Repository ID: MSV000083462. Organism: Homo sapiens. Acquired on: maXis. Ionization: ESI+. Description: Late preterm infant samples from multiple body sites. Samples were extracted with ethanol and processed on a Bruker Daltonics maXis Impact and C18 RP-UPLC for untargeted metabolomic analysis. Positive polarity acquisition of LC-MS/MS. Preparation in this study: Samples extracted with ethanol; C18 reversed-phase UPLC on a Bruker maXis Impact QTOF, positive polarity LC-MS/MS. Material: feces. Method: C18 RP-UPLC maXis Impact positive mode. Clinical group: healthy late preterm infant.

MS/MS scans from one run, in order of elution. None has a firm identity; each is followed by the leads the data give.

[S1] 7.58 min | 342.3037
strong (>30%): 86.0611 [C4H8NO+] 105.0348 [C7H5O+] 163.0773
medium (5-30%): 87.0458 [C4H7O2+] 95.0864 [C7H11+] 104.0721 [C4H10NO2+] 106.0389 164.0818 207.0546 251.0840 277.0972 321.1208 340.2227
weak (<5%): 81.0721 87.0652 161.0649 163.0288 233.0710 298.2754 340.7195
Assignment: Tentative composition C20H40NO3+.

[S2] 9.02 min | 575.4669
strong (>30%): 125.0961 [C8H13O+] 135.1168 [C10H15+] 147.1180 [C11H15+] 263.2361 [C18H31O+] 277.2168 [C18H29O2+] 295.2259 [C18H31O3+]
medium (5-30%): 81.0709 [C6H9+] 93.0705 [C7H9+] 95.0849 [C7H11+] 107.0867 [C8H11+] 109.1006 [C8H13+] 123.1170 [C9H15+] 133.1019 [C10H13+] 149.1325 [C11H17+] 151.1114 [C10H15O+] 155.1079 [C9H15O2+] 161.1322 [C12H17+] 175.1481 [C13H19+] 189.1103 461.3704 557.4543 [C36H61O4+] 573.4198
Assignment: Tentative composition C36H63O5+. The call may need more than this one scan.

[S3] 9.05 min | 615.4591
strong (>30%): 335.2188 [C18H32NaO4+] 613.4453 615.4579 [precursor]
medium (5-30%): 317.2110 319.2267 321.2396 [C18H34NaO3+] 333.2017 [C18H30NaO4+] 336.2181
weak (<5%): 123.1189 270.2766 315.2024 315.2310 318.2126 320.2279 337.2302 355.0739 359.2180 [C20H32NaO4+] 360.2215 361.2387 597.4514 612.4341 613.3005
Assignment: Tentative composition C36H64NaO6+.

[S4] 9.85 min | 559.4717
strong (>30%): 81.0707 [C6H9+] 95.0854 [C7H11+] 109.1002 [C8H13+] 123.1174 [C9H15+] 257.2100 [C15H29O3+] 279.2309 [C18H31O2+] 339.2870 [C21H39O3+] 521.4554 [C33H61O4+] 522.4615 559.4735 [precursor]
medium (5-30%): 97.0992 121.1015 [C9H13+] 133.1026 [C10H13+] 135.1161 [C10H15+] 149.1337 [C11H17+] 151.1498 [C11H19+] 163.1491 [C12H19+] 261.2226 [C18H29O+] 263.2347 265.2566 [C18H33O+] 277.2185 [C18H29O2+] 280.2313
Assignment: Tentative composition C36H63O4+. Likely class: Fatty Acyls. This scan alone may not settle the call.

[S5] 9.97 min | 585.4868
strong (>30%): 303.2309 [C20H31O2+] 411.3629 [C29H47O+]
medium (5-30%): 105.0691 [C8H9+] 109.1012 [C8H13+] 131.0849 [C10H11+] 161.1310 163.1513 175.1485 [C13H19+] 183.1167 [C14H15+] 185.1336 [C14H17+] 197.1304 201.1273 [C14H17O+] 267.2107 [C20H27+] 268.2128 285.2195 [C20H29O+] 299.1339 300.1448 304.2347 317.1716 368.3530 412.3655 583.4694
Assignment: Tentative composition C38H65O4+.

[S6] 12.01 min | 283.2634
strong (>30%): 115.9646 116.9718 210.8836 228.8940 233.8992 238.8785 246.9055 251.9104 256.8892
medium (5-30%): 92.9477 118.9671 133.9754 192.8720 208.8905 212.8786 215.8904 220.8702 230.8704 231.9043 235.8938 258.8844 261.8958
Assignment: Reads as inorganic or metal-containing ion.
